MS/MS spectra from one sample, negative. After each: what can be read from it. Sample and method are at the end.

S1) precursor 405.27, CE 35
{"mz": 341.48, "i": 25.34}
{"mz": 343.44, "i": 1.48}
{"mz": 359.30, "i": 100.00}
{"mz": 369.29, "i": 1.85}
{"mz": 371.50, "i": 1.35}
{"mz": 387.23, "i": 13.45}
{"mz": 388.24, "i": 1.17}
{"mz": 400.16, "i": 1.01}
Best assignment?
Best ion formula, uncertain: C21H41O5S-. The call may need more than this one scan. It comes off at 76.3 min.

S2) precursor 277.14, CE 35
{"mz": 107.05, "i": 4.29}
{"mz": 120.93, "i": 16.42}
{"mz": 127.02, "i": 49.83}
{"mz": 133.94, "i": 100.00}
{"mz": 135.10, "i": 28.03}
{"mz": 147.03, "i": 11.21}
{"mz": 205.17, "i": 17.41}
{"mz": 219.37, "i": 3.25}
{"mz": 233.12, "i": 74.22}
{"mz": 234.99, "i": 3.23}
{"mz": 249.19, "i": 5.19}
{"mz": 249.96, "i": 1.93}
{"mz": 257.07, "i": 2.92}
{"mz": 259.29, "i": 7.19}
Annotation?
Best ion formula, uncertain: C16H21O4-. This scan alone may not settle the call. It comes off at 85.2 min.

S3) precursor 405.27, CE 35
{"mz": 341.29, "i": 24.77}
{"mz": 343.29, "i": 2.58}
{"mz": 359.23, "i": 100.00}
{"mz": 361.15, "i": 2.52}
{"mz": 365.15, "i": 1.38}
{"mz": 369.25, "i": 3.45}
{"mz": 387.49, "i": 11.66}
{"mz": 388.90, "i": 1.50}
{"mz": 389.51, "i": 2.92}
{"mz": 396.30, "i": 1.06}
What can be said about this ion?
Best ion formula, uncertain: C21H41O5S-. The call may need more than this one scan. It comes off at 78.1 min.

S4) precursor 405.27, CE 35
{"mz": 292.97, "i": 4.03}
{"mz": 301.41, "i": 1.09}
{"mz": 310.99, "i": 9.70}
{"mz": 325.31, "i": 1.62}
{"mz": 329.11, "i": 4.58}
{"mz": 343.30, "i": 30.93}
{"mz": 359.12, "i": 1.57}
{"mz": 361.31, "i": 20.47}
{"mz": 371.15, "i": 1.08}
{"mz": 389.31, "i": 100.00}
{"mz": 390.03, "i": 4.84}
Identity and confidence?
Best ion formula, uncertain: C21H41O5S-. The call may need more than this one scan. It comes off at 78.9 min.

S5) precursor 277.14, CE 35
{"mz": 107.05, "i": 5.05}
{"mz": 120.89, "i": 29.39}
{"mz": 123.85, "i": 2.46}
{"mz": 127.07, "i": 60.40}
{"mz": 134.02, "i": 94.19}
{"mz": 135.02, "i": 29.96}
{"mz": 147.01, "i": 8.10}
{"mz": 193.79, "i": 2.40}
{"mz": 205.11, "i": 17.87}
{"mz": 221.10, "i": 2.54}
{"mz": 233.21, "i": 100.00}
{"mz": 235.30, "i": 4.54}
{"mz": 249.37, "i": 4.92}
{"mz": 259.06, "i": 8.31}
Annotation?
Best ion formula, uncertain: C16H21O4-. The call may need more than this one scan. It comes off at 85.1 min.

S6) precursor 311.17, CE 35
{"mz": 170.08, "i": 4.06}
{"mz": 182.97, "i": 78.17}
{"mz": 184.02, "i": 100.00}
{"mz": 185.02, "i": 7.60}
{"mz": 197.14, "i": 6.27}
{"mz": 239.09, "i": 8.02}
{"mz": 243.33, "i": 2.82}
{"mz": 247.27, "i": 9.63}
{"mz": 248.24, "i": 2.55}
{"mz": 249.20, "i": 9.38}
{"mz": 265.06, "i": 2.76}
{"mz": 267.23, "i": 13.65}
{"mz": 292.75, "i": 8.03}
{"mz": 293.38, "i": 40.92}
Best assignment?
Best ion formula, uncertain: C17H27O3S-. The call may need more than this one scan. It comes off at 78.1 min.

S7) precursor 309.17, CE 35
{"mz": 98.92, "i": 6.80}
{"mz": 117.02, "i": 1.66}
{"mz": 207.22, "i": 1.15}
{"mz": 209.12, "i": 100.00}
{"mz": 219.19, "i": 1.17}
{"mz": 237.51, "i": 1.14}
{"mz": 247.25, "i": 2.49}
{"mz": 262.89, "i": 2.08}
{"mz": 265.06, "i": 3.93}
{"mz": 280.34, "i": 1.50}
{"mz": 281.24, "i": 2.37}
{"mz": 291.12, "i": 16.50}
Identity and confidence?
Best ion formula, uncertain: C17H25O5-. This scan alone may not settle the call. Confidence 0.70. It comes off at 75.8 min.

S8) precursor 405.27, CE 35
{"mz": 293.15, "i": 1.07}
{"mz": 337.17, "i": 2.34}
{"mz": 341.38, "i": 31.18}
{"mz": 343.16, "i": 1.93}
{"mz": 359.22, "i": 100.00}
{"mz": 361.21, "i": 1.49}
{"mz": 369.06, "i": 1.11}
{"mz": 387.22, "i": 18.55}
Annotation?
Best ion formula, uncertain: C21H41O5S-. The call may need more than this one scan. It comes off at 77.2 min.

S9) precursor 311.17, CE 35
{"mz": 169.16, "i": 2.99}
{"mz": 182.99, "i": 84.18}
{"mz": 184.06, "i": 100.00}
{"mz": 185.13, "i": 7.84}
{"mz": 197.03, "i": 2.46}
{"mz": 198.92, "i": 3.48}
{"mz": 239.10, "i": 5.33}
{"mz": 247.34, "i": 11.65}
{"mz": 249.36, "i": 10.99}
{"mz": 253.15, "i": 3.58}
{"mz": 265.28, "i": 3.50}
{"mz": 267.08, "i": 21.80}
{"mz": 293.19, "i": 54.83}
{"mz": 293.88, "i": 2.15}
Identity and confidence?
Best ion formula, uncertain: C17H27O3S-. The call may need more than this one scan. It comes off at 78.0 min.

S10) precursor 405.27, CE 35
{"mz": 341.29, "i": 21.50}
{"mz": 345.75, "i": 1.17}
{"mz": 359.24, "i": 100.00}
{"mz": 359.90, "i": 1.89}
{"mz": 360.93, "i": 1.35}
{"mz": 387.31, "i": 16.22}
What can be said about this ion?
Best ion formula, uncertain: C21H41O5S-. This scan alone may not settle the call. It comes off at 79.6 min.

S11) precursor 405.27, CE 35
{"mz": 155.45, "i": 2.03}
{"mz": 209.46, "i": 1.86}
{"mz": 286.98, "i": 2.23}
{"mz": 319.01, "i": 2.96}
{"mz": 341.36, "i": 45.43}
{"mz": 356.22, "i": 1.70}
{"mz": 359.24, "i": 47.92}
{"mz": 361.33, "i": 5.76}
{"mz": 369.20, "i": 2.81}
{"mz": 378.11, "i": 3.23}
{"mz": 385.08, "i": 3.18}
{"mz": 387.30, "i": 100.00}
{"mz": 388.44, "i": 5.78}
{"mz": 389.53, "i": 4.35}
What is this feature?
Best ion formula, uncertain: C21H41O5S-. The call may need more than this one scan. It comes off at 86.3 min.

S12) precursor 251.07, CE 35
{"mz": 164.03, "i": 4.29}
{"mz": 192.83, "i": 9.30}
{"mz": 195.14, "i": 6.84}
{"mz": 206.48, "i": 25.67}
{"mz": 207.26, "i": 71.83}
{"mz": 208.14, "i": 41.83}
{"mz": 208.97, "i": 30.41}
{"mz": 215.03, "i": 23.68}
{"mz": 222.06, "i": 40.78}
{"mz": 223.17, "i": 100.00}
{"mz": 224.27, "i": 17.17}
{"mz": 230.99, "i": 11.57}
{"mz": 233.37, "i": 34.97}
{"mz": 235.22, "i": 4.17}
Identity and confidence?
Ion formula C16H11O3-; adduct and structure open. This scan alone may not settle the call. It comes off at 76.1 min.

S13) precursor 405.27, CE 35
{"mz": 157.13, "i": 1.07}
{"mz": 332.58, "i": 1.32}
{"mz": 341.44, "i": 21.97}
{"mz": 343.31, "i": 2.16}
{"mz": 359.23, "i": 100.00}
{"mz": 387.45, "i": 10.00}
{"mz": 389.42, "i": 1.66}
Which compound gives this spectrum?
Best ion formula, uncertain: C21H41O5S-. This scan alone may not settle the call. It comes off at 79.5 min.

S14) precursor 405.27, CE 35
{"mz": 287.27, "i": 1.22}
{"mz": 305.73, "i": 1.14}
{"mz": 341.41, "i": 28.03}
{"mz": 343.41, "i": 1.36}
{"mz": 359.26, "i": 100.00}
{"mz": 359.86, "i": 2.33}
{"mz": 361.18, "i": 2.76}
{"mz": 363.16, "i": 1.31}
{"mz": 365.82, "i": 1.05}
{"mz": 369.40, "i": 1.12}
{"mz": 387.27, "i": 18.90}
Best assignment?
Best ion formula, uncertain: C21H41O5S-. The call may need more than this one scan. It comes off at 79.9 min.

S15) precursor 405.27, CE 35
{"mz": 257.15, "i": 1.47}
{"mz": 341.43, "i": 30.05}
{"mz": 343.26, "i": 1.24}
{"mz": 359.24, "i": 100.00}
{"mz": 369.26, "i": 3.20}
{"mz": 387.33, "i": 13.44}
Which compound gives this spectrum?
Best ion formula, uncertain: C21H41O5S-. This scan alone may not settle the call. It comes off at 79.5 min.

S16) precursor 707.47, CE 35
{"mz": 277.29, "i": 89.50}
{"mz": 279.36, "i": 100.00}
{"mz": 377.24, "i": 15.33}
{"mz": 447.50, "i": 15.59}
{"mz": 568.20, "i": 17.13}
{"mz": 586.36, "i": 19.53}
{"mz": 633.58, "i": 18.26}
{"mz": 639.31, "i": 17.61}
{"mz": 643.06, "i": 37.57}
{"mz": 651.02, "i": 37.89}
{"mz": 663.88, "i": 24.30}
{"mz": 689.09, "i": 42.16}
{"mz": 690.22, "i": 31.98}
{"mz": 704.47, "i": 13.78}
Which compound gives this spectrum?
Best ion formula, uncertain: C40H68O8P-. This scan alone may not settle the call. It comes off at 82.4 min.

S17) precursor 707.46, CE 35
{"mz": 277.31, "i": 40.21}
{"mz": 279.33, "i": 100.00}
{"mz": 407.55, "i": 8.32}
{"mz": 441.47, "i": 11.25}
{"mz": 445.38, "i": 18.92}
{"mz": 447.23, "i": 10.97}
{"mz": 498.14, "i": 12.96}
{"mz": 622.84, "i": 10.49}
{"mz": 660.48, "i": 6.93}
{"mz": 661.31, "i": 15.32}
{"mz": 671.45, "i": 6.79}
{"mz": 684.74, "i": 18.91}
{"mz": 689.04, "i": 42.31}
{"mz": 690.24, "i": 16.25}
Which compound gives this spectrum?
Ion formula C38H69NaO8P-; adduct and structure open. This ion alone may not settle the call. It comes off at 87.3 min.

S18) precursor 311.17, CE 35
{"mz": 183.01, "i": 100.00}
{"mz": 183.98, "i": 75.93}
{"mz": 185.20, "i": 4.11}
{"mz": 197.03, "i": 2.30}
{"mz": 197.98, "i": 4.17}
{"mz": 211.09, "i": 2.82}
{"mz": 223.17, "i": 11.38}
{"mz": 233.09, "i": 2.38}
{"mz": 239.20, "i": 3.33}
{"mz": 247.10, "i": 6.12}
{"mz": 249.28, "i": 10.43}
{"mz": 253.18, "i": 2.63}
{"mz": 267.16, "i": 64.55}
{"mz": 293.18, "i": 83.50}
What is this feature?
Best ion formula, uncertain: C17H27O3S-. The call may need more than this one scan. It comes off at 77.6 min.

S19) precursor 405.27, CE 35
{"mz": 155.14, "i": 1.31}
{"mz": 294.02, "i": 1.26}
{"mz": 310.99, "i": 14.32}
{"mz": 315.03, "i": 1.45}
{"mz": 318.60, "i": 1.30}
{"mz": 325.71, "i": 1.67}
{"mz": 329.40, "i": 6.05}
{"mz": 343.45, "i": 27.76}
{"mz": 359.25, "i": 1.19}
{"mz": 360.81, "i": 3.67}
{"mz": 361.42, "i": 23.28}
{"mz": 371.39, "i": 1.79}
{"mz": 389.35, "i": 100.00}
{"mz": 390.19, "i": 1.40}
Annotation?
Best ion formula, uncertain: C21H41O5S-. The call may need more than this one scan. It comes off at 76.2 min.

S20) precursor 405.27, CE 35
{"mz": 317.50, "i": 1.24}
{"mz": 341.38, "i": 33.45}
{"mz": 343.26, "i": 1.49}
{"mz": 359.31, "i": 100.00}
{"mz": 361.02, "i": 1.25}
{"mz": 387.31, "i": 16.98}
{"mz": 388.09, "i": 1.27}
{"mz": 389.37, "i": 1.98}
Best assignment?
Best ion formula, uncertain: C21H41O5S-. The call may need more than this one scan. It comes off at 78.7 min.

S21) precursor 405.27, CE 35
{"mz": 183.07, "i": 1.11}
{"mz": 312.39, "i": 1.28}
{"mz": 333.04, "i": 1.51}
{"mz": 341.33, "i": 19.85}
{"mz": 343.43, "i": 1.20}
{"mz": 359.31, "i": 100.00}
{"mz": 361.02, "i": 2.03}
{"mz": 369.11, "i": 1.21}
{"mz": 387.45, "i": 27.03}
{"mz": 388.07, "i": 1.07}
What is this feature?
Best ion formula, uncertain: C21H41O5S-. The call may need more than this one scan. It comes off at 77.7 min.

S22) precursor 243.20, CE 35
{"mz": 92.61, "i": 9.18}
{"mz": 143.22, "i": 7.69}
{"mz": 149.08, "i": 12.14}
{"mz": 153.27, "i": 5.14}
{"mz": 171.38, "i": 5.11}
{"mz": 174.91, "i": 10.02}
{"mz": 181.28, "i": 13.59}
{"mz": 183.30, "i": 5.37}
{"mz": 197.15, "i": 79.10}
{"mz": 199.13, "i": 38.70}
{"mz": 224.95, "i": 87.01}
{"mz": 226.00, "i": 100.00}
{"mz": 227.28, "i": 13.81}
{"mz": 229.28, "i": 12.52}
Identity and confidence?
Best ion formula, uncertain: C14H27O3-. This scan alone may not settle the call. It comes off at 87.5 min.

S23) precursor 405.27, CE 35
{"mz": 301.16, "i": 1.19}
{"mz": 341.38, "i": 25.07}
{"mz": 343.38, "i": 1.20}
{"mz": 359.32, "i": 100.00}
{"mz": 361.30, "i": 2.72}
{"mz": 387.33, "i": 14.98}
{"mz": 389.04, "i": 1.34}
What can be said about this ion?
Best ion formula, uncertain: C21H41O5S-. The call may need more than this one scan. It comes off at 78.1 min.

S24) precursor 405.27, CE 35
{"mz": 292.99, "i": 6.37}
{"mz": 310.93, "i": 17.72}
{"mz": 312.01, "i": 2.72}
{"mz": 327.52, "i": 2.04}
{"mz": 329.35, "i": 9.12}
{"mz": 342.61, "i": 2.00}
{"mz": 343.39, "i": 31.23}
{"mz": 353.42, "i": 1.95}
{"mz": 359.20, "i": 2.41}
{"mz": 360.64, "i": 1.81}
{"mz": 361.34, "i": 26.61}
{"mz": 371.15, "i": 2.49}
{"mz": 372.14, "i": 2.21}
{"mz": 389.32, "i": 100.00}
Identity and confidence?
Best ion formula, uncertain: C21H41O5S-. The call may need more than this one scan. It comes off at 75.7 min.

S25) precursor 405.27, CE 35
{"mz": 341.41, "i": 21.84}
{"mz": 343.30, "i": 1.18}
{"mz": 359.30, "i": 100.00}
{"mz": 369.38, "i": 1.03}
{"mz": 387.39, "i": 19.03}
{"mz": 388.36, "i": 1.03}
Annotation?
Best ion formula, uncertain: C21H41O5S-. The call may need more than this one scan. It comes off at 76.3 min.

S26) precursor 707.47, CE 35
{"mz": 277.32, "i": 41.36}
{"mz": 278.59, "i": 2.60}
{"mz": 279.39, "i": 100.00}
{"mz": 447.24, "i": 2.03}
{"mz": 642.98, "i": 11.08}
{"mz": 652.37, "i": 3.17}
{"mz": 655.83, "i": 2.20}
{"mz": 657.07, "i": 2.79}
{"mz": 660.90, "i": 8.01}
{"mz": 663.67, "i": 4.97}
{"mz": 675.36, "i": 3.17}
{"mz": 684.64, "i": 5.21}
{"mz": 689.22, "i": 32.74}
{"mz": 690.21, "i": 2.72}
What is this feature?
Best ion formula, uncertain: C40H68O8P-. This scan alone may not settle the call. It comes off at 82.5 min.

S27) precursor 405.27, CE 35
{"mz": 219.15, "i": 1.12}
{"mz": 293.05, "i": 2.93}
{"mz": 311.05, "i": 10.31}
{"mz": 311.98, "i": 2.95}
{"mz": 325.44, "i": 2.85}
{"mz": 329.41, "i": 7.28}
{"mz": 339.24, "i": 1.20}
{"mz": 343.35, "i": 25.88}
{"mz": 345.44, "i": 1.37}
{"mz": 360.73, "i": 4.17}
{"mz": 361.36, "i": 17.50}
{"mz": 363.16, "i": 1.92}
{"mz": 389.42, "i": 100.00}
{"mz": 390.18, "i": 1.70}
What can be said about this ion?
Best ion formula, uncertain: C21H41O5S-. The call may need more than this one scan. It comes off at 76.6 min.

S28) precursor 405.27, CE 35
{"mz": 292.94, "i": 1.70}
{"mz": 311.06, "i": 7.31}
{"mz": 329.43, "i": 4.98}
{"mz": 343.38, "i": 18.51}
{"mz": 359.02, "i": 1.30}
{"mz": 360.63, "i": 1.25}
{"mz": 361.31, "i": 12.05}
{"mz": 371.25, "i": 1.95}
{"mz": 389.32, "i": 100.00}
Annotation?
Best ion formula, uncertain: C21H41O5S-. This scan alone may not settle the call. It comes off at 79.4 min.

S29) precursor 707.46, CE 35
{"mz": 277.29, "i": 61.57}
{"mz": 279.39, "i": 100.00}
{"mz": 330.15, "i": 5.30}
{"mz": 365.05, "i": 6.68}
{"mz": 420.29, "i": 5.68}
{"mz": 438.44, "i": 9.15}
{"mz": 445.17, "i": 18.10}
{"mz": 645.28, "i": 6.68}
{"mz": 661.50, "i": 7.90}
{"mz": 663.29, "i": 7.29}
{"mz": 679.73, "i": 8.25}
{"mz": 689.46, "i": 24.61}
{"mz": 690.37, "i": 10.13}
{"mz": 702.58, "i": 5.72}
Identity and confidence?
Best ion formula, uncertain: C40H68O8P-. This scan alone may not settle the call. It comes off at 85.6 min.

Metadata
Acquired on: LTQ-FT (Thermo Fisher Scientific)
This injection: blank injection
Title: LC-MS analysis of parsley
Repository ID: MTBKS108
